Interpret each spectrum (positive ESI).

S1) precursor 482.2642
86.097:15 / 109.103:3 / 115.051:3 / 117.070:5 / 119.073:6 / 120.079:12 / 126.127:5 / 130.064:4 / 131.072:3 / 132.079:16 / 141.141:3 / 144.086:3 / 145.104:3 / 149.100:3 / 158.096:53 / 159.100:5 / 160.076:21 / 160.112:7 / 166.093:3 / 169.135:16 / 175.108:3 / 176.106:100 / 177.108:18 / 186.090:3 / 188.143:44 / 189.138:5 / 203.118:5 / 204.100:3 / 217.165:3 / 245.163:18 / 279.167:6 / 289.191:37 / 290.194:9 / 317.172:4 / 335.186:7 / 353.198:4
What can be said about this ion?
Small ions: 160.112 C11H14N+, 158.096 C11H12N+, 117.070 C9H9+, 86.097 C5H12N+. No formula scored well. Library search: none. Observed at 315 s.

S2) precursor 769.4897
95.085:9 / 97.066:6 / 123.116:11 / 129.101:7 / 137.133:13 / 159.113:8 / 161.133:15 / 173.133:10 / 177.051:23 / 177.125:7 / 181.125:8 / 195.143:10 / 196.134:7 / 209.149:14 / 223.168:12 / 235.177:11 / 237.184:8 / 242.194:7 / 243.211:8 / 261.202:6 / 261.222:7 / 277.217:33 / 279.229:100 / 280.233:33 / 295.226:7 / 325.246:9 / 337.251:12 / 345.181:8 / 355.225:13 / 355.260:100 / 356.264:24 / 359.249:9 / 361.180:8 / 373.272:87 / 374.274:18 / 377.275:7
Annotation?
Small ions: 173.133 C13H17+, 137.133 C10H17+, 123.116 C9H15+, 95.085 C7H11+. No formula scored well. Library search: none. Observed at 303 s.

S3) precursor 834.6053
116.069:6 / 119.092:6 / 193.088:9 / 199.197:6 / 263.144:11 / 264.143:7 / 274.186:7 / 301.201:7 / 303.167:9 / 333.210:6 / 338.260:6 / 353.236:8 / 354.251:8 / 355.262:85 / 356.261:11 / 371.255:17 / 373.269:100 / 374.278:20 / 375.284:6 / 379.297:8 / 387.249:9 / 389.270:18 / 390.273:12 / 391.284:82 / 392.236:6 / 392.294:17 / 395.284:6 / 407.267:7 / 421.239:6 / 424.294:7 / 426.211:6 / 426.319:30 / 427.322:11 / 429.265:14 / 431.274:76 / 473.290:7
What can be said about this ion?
Best ion formula, uncertain: C48H84NO10+. Likely class: Steroids and steroid derivatives. Observed at 313 s.
Peak formulas, by exact mass: 263.144 = C19H19O+; 264.143 = C11H22NO6+; 301.201 = C16H29O5+; 355.262 = C24H35O2+; 379.297 = C27H39O+; 389.270 = C24H37O4+; 391.284 = C24H39O4+; 392.236 = C29H30N+; 392.294 = C27H38NO+; 426.211 = C21H32NO8+; 426.319 = C24H44NO5+; 429.265 = C26H37O5+; 431.274 = C33H35+; 473.290 = C28H41O6+

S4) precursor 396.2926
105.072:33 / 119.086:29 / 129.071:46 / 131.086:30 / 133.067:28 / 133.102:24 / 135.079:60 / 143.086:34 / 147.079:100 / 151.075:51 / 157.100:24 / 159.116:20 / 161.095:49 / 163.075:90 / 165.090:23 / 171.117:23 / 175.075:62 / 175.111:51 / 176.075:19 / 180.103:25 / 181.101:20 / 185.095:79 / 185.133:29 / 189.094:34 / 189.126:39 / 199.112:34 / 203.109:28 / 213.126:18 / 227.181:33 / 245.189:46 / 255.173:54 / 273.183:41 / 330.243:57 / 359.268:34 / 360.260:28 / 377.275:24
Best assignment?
Small ions: 171.117 C13H15+, 159.116 C12H15+, 143.086 C11H11+, 133.102 C10H13+, 131.086 C10H11+, 119.086 C9H11+. Tentative formulas, best first: C23H42NO2S+ (68% of fragment height). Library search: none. Observed at 310 s.

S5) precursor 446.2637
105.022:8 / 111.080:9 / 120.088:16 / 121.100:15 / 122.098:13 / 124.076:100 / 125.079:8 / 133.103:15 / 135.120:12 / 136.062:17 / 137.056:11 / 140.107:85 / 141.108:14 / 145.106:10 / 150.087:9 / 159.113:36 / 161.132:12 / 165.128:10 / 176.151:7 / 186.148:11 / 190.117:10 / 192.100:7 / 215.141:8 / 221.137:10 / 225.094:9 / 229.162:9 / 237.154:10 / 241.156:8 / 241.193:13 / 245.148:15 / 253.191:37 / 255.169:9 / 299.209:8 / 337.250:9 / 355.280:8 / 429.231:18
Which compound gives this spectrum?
Small ions: 165.128 C11H17O+, 161.132 C12H17+, 140.107 C8H14NO+, 124.076 C7H10NO+. No formula scored well. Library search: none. Observed at 304 s.

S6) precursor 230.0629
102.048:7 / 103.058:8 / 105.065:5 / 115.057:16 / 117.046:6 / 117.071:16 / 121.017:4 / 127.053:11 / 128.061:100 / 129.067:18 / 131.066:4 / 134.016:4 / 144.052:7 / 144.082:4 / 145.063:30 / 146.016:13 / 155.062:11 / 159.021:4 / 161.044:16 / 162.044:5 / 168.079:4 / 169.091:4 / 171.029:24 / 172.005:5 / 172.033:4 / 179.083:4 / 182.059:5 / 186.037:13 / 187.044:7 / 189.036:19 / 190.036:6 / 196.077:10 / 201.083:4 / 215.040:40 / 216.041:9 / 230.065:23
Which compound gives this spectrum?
Best ion formula, uncertain: C13H12NOS+. The call may need more than this one scan. Observed at 326 s.

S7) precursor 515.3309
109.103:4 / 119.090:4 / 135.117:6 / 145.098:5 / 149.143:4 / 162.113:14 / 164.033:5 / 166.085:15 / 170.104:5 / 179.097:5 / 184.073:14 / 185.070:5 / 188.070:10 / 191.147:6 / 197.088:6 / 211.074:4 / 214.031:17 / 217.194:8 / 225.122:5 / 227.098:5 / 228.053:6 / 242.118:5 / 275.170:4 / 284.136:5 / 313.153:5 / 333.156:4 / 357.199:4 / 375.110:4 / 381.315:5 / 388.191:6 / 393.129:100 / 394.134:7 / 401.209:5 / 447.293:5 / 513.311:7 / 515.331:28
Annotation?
Small ions: 162.113 C7H16NO3+, 135.117 C10H15+. No formula scored well. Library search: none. Observed at 327 s.

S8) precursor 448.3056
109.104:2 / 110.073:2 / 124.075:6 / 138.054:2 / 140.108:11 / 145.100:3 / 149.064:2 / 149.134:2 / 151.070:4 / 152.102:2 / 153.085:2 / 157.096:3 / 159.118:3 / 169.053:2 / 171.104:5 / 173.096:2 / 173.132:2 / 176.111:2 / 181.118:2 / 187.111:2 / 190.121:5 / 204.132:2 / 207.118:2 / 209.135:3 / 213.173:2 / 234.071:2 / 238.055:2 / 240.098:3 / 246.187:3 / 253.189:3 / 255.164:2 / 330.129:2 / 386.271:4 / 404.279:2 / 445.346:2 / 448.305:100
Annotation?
Best ion formula, uncertain: C26H42NO5+. The call may need more than this one scan. Observed at 305 s.

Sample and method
Organism or sample type: Mus musculus
Instrument: maXis
Preparation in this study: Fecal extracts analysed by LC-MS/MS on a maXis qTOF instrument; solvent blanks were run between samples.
Sample: time: before antibiotics; treatment: antibiotics (ampicillin, vancomycin, neomycin, metronidazole) and bile acid gavage; method: maXis qTOF, LC-MS/MS; material: feces
Data set: Antibiotic Mice Gavage Fecal Longitudinal Study
